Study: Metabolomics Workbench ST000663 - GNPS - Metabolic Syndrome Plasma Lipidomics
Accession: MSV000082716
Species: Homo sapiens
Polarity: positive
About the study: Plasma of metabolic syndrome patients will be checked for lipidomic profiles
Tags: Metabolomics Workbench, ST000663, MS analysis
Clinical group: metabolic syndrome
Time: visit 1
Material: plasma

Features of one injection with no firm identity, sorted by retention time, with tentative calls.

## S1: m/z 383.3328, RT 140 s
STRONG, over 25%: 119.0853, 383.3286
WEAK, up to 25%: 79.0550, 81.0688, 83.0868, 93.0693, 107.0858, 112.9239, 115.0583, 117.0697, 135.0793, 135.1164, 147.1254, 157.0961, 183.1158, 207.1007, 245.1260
Fragments with one fitting formula: 119.0853 C9H11+, 117.0697 C9H9+.

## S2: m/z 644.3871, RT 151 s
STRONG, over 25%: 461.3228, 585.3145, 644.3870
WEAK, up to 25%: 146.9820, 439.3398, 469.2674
Tentatively the lipid PC 23:1;O (C31H60NO9P, [M+Na]+). Confidence 0.54.
Peak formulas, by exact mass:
  m/z 585.3145 C28H51NaO9P+
  m/z 644.3870 C31H60NNaO9P+ (precursor)

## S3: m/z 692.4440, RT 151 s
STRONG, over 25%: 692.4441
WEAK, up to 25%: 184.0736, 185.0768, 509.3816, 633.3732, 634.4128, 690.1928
Best ion formula, uncertain: C35H67NO10P+.
Peak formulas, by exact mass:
  m/z 184.0736 C5H15NO4P+
  m/z 509.3816 C30H53O6+
  m/z 633.3732 C32H58O10P+
  m/z 692.4441 C35H67NO10P+ (precursor)

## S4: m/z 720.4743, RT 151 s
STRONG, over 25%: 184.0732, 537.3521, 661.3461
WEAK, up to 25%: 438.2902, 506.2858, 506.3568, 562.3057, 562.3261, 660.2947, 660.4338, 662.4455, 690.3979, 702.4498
Tentatively the lipid PS 31:1 (C37H70NO10P, [M+H]+). Confidence 0.52.
Peak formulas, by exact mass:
  m/z 184.0732 C5H15NO4P+
  m/z 506.2858 C24H45NO8P+
  m/z 506.3568 C26H53NO6P+
  m/z 537.3521 C27H54O8P+
  m/z 702.4498 C37H67O10P+•

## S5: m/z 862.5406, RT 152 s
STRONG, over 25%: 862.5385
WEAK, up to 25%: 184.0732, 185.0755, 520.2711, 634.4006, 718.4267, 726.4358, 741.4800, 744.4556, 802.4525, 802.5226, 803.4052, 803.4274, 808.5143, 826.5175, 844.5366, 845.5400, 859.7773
Mass differences fit H2O to 844.5366, 3 H2O to 808.5143, C2H4O2 to 802.5226.

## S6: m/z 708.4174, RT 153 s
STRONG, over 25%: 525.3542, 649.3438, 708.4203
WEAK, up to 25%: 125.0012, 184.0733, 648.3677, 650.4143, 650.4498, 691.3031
Best ion formula, uncertain: C36H64NNaO9P+. Confidence 0.65.
Candidates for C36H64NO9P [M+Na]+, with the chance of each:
  0.13 CCCCCCCCCCCCCCCC(=O)OCC(COP(=O)([O-])OCC[N+](C)(C)C)OC(=O)CCCCCOc1ccccc1 (in silico)
  0.87 something else
Peak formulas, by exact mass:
  m/z 649.3438 C33H55NaO9P+
  m/z 708.4203 C36H64NNaO9P+ (precursor)

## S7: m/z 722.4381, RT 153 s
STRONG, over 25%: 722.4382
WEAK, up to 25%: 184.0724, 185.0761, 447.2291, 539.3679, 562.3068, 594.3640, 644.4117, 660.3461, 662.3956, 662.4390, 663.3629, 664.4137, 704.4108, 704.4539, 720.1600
Ranked ion formulas (unconfirmed): C46H60NO6+ 0.09.

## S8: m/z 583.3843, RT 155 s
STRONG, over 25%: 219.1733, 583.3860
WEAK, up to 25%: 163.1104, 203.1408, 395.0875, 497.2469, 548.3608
Best ion formula, uncertain: C33H51N4O5+. Confidence 0.57.
Candidates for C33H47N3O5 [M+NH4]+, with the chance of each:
  0.46 CC(C)(C)c1cc(Cn2c(=O)[nH]c(=O)n(Cc3cc(C(C)(C)C)c(O)c(C(C)(C)C)c3)c2=O)cc(C(C)(C)C)c1O
  0.54 something else
Peak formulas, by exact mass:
  m/z 219.1733 C15H23O+
  m/z 583.3860 C33H51N4O5+ (precursor)

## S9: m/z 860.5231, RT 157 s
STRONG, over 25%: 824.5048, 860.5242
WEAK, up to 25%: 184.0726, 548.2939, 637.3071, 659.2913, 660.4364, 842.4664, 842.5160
Mass differences fit H2O to 842.5160, 2 H2O to 824.5048.

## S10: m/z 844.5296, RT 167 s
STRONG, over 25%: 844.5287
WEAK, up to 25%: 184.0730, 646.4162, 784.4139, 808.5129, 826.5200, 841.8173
Mass differences fit H2O to 826.5200, 2 H2O to 808.5129.

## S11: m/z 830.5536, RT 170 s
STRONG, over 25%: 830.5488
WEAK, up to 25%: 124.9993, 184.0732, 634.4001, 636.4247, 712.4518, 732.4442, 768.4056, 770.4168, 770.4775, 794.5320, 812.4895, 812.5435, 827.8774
Mass differences fit H2O to 812.5435, 2 H2O to 794.5320.

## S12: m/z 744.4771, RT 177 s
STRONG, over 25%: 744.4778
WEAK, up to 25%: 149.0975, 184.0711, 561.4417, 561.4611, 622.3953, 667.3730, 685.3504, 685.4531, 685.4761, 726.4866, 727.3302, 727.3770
Best ion formula, uncertain: C39H71NO10P+.

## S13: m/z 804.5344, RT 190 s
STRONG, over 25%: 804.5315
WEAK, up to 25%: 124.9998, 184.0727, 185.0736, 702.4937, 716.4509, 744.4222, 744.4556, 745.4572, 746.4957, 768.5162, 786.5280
C42H79NO11P+; most likely C42H78NO11P as [M+H]+. No structure assigned. Confidence 0.82.
Candidates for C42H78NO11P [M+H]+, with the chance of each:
  0.07 CCCCCCCCCCCCCCCC(=O)OC(COC(=O)CC=CCC1C(O)CC(O)C1C=CC(O)CCCCC)COP(=O)([O-])OCC[N+](C)(C)C
  0.04 CCCCCCCCCCCCCCCC(=O)OCC(COP(=O)([O-])OCC[N+](C)(C)C)OC(=O)CC=CCC1C(O)CC(O)C1C=CC(O)CCCCC
  0.89 something else
Peak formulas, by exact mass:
  m/z 184.0727 C5H15NO4P+
  m/z 716.4509 C37H67NO10P+
  m/z 768.5162 C42H75NO9P+
  m/z 786.5280 C42H77NO10P+
  m/z 804.5315 C42H79NO11P+ (precursor)

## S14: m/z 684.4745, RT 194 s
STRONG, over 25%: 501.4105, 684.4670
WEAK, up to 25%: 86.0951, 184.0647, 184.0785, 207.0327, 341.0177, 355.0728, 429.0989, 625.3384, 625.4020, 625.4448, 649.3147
Mass differences fit C3H9N to 625.4020. Fragments with one fitting formula: 86.0951 C5H12N+.

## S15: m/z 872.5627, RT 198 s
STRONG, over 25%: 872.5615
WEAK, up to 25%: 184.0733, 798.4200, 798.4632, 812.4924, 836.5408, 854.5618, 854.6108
Best ion formula, uncertain: C46H83NO12P+. Confidence 0.53.
Peak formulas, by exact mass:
  m/z 184.0733 C5H15NO4P+
  m/z 836.5408 C46H79NO10P+
  m/z 872.5615 C46H83NO12P+ (precursor)
